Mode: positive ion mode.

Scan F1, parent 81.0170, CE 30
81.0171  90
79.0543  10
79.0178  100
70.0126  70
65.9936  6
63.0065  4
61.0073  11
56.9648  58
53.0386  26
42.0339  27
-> Small ions: 42.0339 C2H4N+. No formula scored well. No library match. The spectrum may be mixed. Retention 16 s.

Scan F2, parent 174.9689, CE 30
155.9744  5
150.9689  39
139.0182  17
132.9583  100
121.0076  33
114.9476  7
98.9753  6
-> Reads as inorganic or metal-containing ion. Estimated probability 0.80. The spectrum may be mixed. Retention 16 s.

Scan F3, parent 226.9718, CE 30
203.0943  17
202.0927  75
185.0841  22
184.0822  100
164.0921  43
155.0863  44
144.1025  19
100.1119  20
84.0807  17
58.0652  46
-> No formula scored well. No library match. The spectrum may be mixed. Retention 24 s.

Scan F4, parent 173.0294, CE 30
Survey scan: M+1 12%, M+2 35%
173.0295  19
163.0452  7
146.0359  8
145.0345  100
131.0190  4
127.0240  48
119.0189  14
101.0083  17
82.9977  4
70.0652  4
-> Precursor loses CO to 145.0345, CH2O2 to 127.0240. No formula scored well. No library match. Retention 25 s.

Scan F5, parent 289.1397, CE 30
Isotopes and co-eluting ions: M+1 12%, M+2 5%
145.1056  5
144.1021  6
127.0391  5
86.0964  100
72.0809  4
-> Formula candidates: C12H21N2O6+, score 0.69. Top candidate: [M+H]+ of C12H20N2O6. Under C12H21N2O6+: main product ions: 144.1021 C7H14NO2+, 127.0391 C6H7O3+, 86.0964 C5H12N+, 72.0809 C4H10N+. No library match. Retention 36 s.

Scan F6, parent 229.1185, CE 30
116.0706  100 = C5H10NO2+ (C5H7NO2 lost)
86.0964  72 = C5H12N+ (C5H5NO4 lost)
70.0651  9 = C4H8N+ (C6H9NO4 lost)
-> Likely formula C10H16N2O4 ([M+H]+, ion C10H17N2O4+). Likely class: Carboxylic acids and derivatives. Estimated probability 0.89. The spectrum may be mixed. Retention 40 s.
Chance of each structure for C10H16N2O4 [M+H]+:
Pyroglutamylvaline, CC(C)C(NC(=O)C1CCC(=O)N1)C(=O)O 24%
Hydroxyprolyl-Proline, O=C(O)C1CCCN1C(=O)C1CC(O)CN1 3%
CC(C)C(N)C(=O)N1C(=O)CCC1C(=O)O 3%
something else 70%

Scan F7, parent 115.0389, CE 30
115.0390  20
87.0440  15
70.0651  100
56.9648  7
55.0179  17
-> Small ions: 87.0440 C4H7O2+, 55.0179 C3H3O+. No formula scored well. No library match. The spectrum may be mixed. Retention 45 s.

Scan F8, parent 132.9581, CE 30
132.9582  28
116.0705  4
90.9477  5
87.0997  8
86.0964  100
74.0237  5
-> No formula scored well. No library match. The spectrum may be mixed. Retention 72 s.

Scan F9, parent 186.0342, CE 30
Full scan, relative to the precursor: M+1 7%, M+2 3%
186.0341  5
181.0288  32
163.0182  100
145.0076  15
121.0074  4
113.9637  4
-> Reads as metal adduct ion. Estimated probability 0.63. Retention 86 s.

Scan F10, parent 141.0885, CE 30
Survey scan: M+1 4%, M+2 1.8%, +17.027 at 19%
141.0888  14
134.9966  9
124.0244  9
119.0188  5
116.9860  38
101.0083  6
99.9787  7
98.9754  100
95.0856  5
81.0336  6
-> Small ions: 81.0336 C5H5O+. No formula scored well. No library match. Retention 128 s.

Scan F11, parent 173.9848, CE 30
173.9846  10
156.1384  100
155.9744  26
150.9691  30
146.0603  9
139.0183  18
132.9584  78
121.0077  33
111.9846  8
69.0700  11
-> Reads as inorganic or metal-containing ion. Estimated probability 0.80. The spectrum may be mixed. Retention 136 s.

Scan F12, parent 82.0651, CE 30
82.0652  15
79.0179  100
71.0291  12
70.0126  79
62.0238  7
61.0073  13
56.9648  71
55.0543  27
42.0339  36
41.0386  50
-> Best ion formula, uncertain: C5H8N+. This ion alone may not settle the call. Some main peaks are unassigned, so the spectrum may be mixed. The spectrum may be mixed. Retention 137 s.

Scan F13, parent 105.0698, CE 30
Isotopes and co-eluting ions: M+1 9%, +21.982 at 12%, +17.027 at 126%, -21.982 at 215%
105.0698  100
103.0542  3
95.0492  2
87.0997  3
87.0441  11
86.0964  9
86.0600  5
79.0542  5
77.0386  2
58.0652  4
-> Precursor loses C2H4 to 77.0386. Small ions: 103.0542 C8H7+, 79.0542 C6H7+, 77.0386 C6H5+. No formula scored well. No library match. Retention 137 s.

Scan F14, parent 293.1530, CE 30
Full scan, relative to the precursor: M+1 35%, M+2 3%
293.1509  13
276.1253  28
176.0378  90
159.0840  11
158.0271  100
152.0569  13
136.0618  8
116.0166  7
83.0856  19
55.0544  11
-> Small ions: 136.0618 C5H6N5+, 83.0856 C6H11+, 55.0544 C4H7+. No formula scored well. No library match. Retention 147 s.

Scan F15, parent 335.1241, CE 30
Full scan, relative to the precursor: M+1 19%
335.1233  13 = precursor
317.1133  20 = C16H17N2O5+ (H2O lost)
299.1028  24 = C16H15N2O4+ (2 H2O lost)
289.1184  11 = C15H17N2O4+ (CH2O2 lost)
287.1028  23 = C15H15N2O4+ (CH4O2 lost)
271.1077  100 = C15H15N2O3+ (CH2O2 + H2O lost)
257.0923  11 = C14H13N2O3+ (C2H6O3 lost)
245.0921  18 = C13H13N2O3+ (C3H6O3 lost)
243.1129  23 = C14H15N2O2+ (C2H4O4 lost)
229.0972  14 = C13H13N2O2+ (C3H6O4 lost)
-> Likely formula C16H18N2O6 ([M+H]+, ion C16H19N2O6+). Estimated probability 0.85. Retention 150 s.

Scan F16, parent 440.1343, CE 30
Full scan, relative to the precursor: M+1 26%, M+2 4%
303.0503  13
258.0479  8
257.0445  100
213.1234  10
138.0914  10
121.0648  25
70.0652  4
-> Small ions: 138.0914 C8H12NO+, 121.0648 C8H9O+. No formula scored well. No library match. Retention 151 s.

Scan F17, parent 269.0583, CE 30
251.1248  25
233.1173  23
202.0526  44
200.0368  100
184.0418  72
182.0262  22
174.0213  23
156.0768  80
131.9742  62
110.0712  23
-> No formula scored well. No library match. The spectrum may be mixed. Retention 158 s.

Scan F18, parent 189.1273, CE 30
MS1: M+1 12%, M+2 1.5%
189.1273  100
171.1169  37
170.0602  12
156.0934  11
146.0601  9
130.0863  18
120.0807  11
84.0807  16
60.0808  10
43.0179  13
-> Precursor loses H2O to 171.1169. Small ions: 171.1169 C13H15+, 120.0807 C8H10N+, 43.0179 C2H3O+. No formula scored well. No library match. Retention 163 s.

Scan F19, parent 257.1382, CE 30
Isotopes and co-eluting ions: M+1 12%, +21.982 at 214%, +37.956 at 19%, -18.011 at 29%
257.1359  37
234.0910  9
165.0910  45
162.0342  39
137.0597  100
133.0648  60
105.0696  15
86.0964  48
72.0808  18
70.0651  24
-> Small ions: 105.0696 C8H9+, 86.0964 C5H12N+, 72.0808 C4H10N+, 70.0651 C4H8N+. No formula scored well. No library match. Retention 163 s.

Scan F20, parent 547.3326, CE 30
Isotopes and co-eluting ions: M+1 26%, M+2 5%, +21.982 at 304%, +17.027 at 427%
177.1122  13 = C8H17O4+
133.0860  59 = C6H13O3+
89.0597  100 = C4H9O2+
87.0441  10 = C4H7O2+
-> [M+H]+ of C24H50O13, probably dodecaethylene glycol, OCCOCCOCCOCCOCCOCCOCCOCCOCCOCCOCCOCCO. Estimated probability 0.84. Retention 163 s.
Chance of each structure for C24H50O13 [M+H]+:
dodecaethylene glycol, OCCOCCOCCOCCOCCOCCOCCOCCOCCOCCOCCOCCO 84%
something else 16%

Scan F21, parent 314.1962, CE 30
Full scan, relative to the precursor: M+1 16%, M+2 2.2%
314.1979  13 = precursor
297.0862  5
241.1334  4
229.0973  6
156.0807  4 = C11H10N+ (C5H18O5 lost)
128.0705  100
121.0843  10
120.0807  47
100.0756  6
-> Best ion formula, uncertain: C16H28NO5+. The call may need more than this one scan. Estimated probability 0.51. Retention 169 s.

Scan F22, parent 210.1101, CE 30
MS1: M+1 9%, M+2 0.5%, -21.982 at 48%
210.1101  100 = precursor
193.1222  9
167.0704  14
151.1118  9
133.1013  9
95.0491  8 = C6H7O+ (C3H10NNaO2 lost)
86.0964  9 = C5H12N+ (C4H5NaO3 lost)
83.0492  6 = C5H7O+ (C4H10NNaO2 lost)
81.0335  6 = C5H5O+ (C4H12NNaO2 lost)
70.0651  9 = C4H8N+ (C5H9NaO3 lost)
-> Best ion formula, uncertain: C9H17NNaO3+. This ion alone may not settle the call. Estimated probability 0.75. Retention 172 s.

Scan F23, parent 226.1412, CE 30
226.1411  25 = precursor
209.0811  6
194.1151  91 = C9H17NNaO2+ (CH4O lost)
180.0729  5
179.0701  10
177.0551  5
167.0702  100
113.0209  55 = C3H6NaO3+ (C7H15N lost)
108.0782  5 = C5H11NNa+ (C5H10O3 lost)
-> Best ion formula, uncertain: C10H21NNaO3+. This ion alone may not settle the call. Estimated probability 0.82. The spectrum may be mixed. Retention 172 s.

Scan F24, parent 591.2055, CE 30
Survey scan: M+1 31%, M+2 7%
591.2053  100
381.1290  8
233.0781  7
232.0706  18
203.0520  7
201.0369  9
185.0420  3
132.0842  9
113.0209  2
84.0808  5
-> Small ions: 84.0808 C5H10N+. No formula scored well. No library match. Retention 174 s.

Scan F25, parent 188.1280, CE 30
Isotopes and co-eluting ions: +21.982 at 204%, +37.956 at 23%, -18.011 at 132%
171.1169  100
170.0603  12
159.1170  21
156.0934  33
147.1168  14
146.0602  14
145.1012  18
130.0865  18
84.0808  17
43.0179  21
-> Best ion formula, uncertain: C9H18NO3+. Some main peaks are unassigned, so the spectrum may be mixed. Retention 174 s.

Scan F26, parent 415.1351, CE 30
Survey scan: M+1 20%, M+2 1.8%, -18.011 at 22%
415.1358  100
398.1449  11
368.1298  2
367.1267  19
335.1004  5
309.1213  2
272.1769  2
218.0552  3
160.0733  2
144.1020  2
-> Small ions: 144.1020 C7H14NO2+. No formula scored well. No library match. Retention 179 s.

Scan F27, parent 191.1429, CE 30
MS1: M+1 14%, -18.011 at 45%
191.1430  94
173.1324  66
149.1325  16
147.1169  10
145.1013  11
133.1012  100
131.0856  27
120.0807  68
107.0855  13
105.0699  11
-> Precursor loses H2O to 173.1324, C2H2O to 149.1325, C2H6O to 145.1013. Small ions: 173.1324 C13H17+, 149.1325 C11H17+, 147.1169 C11H15+, 145.1013 C11H13+, 133.1012 C10H13+, 131.0856 C10H11+, 120.0807 C8H10N+, 107.0855 C8H11+, 105.0699 C8H9+. No formula scored well. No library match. Retention 180 s.

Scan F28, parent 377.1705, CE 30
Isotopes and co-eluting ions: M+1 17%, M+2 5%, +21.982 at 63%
377.1718  31 = precursor
359.1567  32
328.1177  28 = C18H18NO5+ (CH7NO lost)
248.1648  19 = C15H22NO2+ (C4H3NO4 lost)
192.1020  100 = C11H14NO2+ (C8H11NO4 lost)
186.0761  33 = C8H12NO4+ (C11H13NO2 lost)
164.1071  28 = C10H14NO+
136.0622  16 = C7H8N2O+•
124.0758  16 = C7H10NO+
84.0808  23 = C5H10N+
-> Likely formula C19H24N2O6 ([M+H]+, ion C19H25N2O6+). Estimated probability 0.84. Retention 181 s.

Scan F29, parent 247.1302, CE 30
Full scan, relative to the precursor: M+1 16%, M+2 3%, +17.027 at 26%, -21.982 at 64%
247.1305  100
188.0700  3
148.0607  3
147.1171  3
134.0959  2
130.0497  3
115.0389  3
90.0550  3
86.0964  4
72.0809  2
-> Small ions: 148.0607 C5H10NO4+, 147.1171 C11H15+, 130.0497 C5H8NO3+, 115.0389 C5H7O3+, 90.0550 C3H8NO2+, 86.0964 C5H12N+, 72.0809 C4H10N+. No formula scored well. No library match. Retention 184 s.

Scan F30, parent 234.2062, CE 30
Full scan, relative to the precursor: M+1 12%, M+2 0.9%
234.2063  100 = precursor
217.1225  3
186.1853  25 = C11H24NO+ (CH4O2 lost)
122.0812  5 = C4H12NO3+ (C8H16 lost)
121.0650  3
118.0865  2 = C5H12NO2+ (C7H16O lost)
74.0601  5 = C3H8NO+ (C9H20O2 lost)
58.0652  3 = C3H8N+ (C9H20O3 lost)
57.0699  2 = C4H9+ (C8H19NO3 lost)
56.0496  3 = C3H6N+ (C9H22O3 lost)
-> Tentatively N,N-bis(2-hydroxyethyl)octan-1-amine oxide, CCCCCCCC[N+]([O-])(CCO)CCO (C12H27NO3, [M+H]+). Likely class: Organonitrogen compounds. Estimated probability 0.51. Retention 191 s.
Chance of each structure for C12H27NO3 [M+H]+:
N,N-bis(2-hydroxyethyl)octan-1-amine oxide, CCCCCCCC[N+]([O-])(CCO)CCO 51%
CCCCC(CC)C[N+]([O-])(CCO)CCO (in silico) 3%
something else 46%

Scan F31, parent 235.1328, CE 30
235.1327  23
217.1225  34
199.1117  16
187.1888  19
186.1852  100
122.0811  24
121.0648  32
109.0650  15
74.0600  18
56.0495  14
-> Composition C14H19O3+; not identified further. The spectrum may be mixed. Retention 192 s.

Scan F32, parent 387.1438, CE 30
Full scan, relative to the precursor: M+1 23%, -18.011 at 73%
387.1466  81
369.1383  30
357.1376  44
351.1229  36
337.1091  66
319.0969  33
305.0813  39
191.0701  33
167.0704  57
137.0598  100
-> Precursor loses 2 H2O to 351.1229. Small ions: 137.0598 C8H9O2+. No formula scored well. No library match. Retention 194 s.

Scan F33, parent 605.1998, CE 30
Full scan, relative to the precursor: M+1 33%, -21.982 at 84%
605.1990  100 = precursor
575.1891  2 = C30H32NaO10+ (CH2O lost)
443.2744  2
442.2702  5
411.1395  5
410.1338  23 = C21H23NaO7+•
408.1184  8 = C21H21NaO7+•
395.1104  4 = C20H20NaO7+
392.1226  4 = C21H21NaO6+•
206.1178  4
-> Likely formula C31H34O11 ([M+Na]+, ion C31H34NaO11+). Estimated probability 0.74. Retention 196 s.
Chance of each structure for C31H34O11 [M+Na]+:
buddlenol A, COc1cc(C(O)C(CO)Oc2c(OC)cc(C3Oc4c(OC)cc(C=CC=O)cc4C3CO)cc2OC)ccc1O 39%
something else 61%

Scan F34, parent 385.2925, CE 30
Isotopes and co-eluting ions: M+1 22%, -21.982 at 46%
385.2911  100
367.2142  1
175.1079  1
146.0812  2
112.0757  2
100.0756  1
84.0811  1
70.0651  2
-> Small ions: 146.0812 C6H12NO3+, 112.0757 C6H10NO+, 100.0756 C5H10NO+, 84.0811 C5H10N+, 70.0651 C4H8N+. No formula scored well. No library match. Retention 210 s.

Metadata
Organism: Medicago sativa (alfalfa silage)
Acquired on: Thermo Orbitrap Exploris 120
Method: positive mode
Material: alfalfa silage
Treatment: no inoculation (water spray control)
Sample: factor: No inoculation; sample source: CK Silage; chromatography: Reversed phase; Phenomenex Kinetex HILIC (50 x 2.1 mm, 2.6 μm)
Dataset: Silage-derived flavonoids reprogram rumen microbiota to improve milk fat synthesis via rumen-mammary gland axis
